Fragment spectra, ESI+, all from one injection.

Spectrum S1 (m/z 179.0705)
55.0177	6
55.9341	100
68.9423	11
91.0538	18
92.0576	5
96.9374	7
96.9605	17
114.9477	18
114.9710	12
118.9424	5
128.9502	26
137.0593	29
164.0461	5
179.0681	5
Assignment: Ion formula probably C10H11O3+. May be an in-source fragment. Much of the strong signal is not assigned to this ion. RT 6.5 min.

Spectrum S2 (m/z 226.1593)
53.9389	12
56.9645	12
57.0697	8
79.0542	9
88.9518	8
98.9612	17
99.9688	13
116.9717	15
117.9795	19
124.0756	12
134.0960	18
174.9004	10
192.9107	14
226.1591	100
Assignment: Ion formula probably C16H20N+. The call may need more than this one scan. Much of the strong signal is not assigned to this ion. RT 6.4 min.

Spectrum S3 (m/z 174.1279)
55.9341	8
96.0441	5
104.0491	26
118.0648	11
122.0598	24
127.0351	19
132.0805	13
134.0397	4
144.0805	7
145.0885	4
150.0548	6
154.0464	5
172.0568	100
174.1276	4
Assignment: Ion formula probably C12H16N+. Much of the strong signal is not assigned to this ion. RT 6.4 min.

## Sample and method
Sample origin: Piper arboreum
Sample metadata: method: Orbitrap ID-X, LC-MS/MS
Data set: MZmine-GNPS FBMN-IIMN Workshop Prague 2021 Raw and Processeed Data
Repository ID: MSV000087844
